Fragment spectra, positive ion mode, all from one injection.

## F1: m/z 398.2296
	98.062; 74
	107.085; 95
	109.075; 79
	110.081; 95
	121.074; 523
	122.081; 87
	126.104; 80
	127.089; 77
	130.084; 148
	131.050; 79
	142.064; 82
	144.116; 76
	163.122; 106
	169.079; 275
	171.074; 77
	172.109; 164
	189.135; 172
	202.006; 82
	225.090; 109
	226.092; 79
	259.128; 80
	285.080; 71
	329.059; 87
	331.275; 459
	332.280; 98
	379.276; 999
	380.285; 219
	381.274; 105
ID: Tentative composition C17H37NO7P+. A better scan would help confirm this. tR 516 s.

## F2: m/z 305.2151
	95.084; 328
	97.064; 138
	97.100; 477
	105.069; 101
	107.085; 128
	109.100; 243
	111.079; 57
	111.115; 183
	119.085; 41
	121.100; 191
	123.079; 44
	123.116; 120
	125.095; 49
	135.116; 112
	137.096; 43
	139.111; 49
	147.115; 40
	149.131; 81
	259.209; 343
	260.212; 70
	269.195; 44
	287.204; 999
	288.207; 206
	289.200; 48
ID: Tentative formulas, best first: C13H29N4O4+ 0.69. The first would be C13H28N4O4 as [M+H]+. Under C13H29N4O4+: assigned ions: 287.204 C13H27N4O3+, 269.195 C13H25N4O2+, 259.209 C12H27N4O2+, 149.131 C11H17+, 147.115 C11H15+, 139.111 C9H15O+, 137.096 C9H13O+, 135.116 C10H15+, 125.095 C8H13O+, 123.116 C9H15+, 123.079 C8H11O+, 121.100 C9H13+, 119.085 C9H11+, 111.115 C8H15+, 111.079 C7H11O+, 109.100 C8H13+, 107.085 C8H11+, 105.069 C8H9+, 97.100 C7H13+, 97.064 C6H9O+, 95.084 C7H11+. Mass differences fit H2O to 287.204, CH2O2 to 259.209. tR 523 s.

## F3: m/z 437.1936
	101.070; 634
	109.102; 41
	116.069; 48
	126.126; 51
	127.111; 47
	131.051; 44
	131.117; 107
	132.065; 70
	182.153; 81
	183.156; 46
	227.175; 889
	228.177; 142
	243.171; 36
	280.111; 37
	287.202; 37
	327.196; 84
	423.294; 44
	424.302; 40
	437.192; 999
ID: Tentative composition C24H30NaO6+. Another ion of the same compound would help confirm this. Confidence 0.70. tR 524 s.
Fragment ions: 109.102 C8H13+ | 127.111 C8H15O+ | 287.202 C19H27O2+ | 327.196 C21H27O3+ | 437.192 C24H30NaO6+ precursor

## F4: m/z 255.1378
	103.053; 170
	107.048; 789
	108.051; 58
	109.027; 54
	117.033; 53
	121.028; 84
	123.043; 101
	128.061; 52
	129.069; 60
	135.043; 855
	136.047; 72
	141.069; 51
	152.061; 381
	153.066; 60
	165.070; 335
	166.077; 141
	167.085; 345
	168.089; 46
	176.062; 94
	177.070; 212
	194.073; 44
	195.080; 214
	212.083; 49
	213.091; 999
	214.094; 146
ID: Reads as calcium adduct ion (CaC14H24Na+). Confidence 0.52. tR 528 s.

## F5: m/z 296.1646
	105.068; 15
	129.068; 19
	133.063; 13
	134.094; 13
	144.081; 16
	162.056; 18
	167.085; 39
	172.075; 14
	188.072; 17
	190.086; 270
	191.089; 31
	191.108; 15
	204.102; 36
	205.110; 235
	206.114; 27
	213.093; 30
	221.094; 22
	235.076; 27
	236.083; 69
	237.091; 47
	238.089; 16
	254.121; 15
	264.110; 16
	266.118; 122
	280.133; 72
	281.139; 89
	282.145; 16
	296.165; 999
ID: Reads as calcium adduct ion (CaC15H28O3+). A better scan would help confirm this. Confidence 0.68. tR 530 s.

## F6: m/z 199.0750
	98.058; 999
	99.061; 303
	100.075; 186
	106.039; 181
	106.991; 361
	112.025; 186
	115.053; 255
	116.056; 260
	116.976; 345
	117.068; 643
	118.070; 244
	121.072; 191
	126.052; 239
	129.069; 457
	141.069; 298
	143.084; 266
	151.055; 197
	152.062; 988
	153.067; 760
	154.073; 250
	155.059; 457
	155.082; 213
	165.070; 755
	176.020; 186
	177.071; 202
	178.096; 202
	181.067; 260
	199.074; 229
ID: Tentative composition C13H11O2+. Some main peaks are unassigned, so the spectrum may be mixed. tR 533 s.

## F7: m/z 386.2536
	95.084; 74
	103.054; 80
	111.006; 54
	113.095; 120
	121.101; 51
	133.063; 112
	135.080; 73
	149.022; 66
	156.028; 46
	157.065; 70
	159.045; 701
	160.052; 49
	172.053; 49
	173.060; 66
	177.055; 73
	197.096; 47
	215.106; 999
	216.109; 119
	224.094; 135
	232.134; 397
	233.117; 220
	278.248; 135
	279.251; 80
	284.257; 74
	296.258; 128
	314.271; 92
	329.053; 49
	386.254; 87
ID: Tentative composition C20H36NO6+. A better scan would help confirm this. Some main peaks are unassigned, so the spectrum may be mixed. tR 552 s.

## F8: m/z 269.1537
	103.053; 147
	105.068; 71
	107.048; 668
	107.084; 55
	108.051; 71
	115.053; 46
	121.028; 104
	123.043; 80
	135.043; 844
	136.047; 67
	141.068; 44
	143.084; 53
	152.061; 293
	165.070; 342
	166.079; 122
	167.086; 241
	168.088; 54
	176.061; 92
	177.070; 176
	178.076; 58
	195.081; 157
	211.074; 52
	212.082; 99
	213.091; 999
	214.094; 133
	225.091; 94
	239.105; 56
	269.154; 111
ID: Reads as calcium adduct ion (CaC15H26Na+). Confidence 0.51. tR 554 s.

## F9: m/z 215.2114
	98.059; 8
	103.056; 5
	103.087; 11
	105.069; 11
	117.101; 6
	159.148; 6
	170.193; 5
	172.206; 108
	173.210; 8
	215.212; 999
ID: Tentative formulas, best first: C12H27N2O+ 0.73. The first would be C12H26N2O as [M+H]+. Under C12H27N2O+: fragment formulas: 172.206 C11H26N+, 159.148 C8H19N2O+, 117.101 C5H13N2O+, 105.069 C8H9+, 103.087 C4H11N2O+, 98.059 C5H8NO+. Mass differences fit HNCO to 172.206. tR 562 s.

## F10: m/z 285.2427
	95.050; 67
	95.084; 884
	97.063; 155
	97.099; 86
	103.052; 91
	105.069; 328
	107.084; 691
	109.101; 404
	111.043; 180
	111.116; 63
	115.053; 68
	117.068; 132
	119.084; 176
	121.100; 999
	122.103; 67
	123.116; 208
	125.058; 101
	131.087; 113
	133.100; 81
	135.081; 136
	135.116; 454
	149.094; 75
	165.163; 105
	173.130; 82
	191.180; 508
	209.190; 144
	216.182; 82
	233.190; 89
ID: Tentative formulas, best first: C17H33O3+ 0.52. Under C17H33O3+: assigned ions: 233.190 C16H25O+, 209.190 C14H25O+, 191.180 C14H23+, 165.163 C12H21+, 149.094 C10H13O+, 135.116 C10H15+, 135.081 C9H11O+, 133.100 C10H13+, 125.058 C7H9O2+, 123.116 C9H15+, 121.100 C9H13+, 119.084 C9H11+, 117.068 C9H9+, 111.116 C8H15+, 111.043 C6H7O2+, 109.101 C8H13+, 107.084 C8H11+, 105.069 C8H9+, 103.052 C8H7+, 97.099 C7H13+, 97.063 C6H9O+, 95.084 C7H11+, 95.050 C6H7O+. tR 564 s.

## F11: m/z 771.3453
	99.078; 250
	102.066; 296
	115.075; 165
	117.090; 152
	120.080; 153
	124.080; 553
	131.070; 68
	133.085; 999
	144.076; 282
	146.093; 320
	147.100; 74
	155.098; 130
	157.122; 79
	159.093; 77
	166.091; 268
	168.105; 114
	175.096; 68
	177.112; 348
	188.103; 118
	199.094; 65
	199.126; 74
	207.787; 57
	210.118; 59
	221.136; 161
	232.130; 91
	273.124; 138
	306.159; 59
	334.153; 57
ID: Ion C44H47N6O7+, likely [M+H]+ of C44H46N6O7; structure open. A better scan would help confirm this. Confidence 0.73. tR 570 s.
Fragment ions: 102.066 C3H8N3O+ | 115.075 C6H11O2+ | 117.090 C6H13O2+ | 120.080 C8H10N+ | 131.070 C6H11O3+ | 144.076 C5H10N3O2+ | 157.122 C9H17O2+ | 188.103 C7H14N3O3+ | 210.118 C5H16N5O4+ | 306.159 C19H20N3O+

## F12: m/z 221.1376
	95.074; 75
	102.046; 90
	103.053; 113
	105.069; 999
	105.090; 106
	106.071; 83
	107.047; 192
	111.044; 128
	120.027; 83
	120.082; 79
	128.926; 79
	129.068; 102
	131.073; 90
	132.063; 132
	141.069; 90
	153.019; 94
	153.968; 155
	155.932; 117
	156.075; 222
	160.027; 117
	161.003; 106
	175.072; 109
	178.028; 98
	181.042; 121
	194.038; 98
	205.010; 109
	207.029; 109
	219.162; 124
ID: Tentative formulas, best first: C10H21O5+ 0.19. Small ions: 105.090 C5H13O2+. tR 572 s.

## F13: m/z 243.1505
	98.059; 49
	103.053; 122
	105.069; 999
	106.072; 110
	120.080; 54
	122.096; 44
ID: Tentative formulas, best first: C12H23N2OS+ 0.39. tR 576 s.

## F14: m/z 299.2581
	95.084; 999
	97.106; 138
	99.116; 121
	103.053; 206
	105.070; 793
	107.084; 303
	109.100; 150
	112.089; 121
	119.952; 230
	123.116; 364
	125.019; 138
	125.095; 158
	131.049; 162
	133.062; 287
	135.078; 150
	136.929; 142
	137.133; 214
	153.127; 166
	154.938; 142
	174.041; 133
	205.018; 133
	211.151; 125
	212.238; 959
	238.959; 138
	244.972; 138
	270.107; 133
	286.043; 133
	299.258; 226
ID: Tentative composition C18H35O3+. A better scan would help confirm this. Some main peaks are unassigned, so the spectrum may be mixed. tR 584 s.

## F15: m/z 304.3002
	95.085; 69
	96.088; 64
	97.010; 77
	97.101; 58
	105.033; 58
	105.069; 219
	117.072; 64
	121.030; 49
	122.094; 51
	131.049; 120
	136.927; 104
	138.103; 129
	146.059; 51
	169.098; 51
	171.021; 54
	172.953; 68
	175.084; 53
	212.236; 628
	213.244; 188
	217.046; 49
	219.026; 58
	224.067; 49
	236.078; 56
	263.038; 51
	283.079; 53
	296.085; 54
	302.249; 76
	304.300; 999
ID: [M]+ of C21H38N; a weak lead is Benzododecinium, CCCCCCCCCCCC[N+](C)(C)Cc1ccccc1 or something close to it. Confidence 0.58. tR 584 s.
Fragment ions: 95.085 C7H11+ | 97.101 C7H13+ | 105.069 C8H9+ | 212.236 C14H30N+ | 304.300 C21H38N+ precursor
Chance of each structure for C21H38N [M]+: Benzododecinium, CCCCCCCCCCCC[N+](C)(C)Cc1ccccc1 (58%) | not listed (42%)

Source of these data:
Source: Photorhabdus or Xenorhabdus
MS platform: impact
Preparation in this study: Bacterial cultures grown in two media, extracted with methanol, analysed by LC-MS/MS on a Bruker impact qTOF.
Method: Bruker impact qTOF LC-MS/MS
Material: bacterial culture extract
Extract: methanol
Study: PhotoXeno Thai screen
Accession: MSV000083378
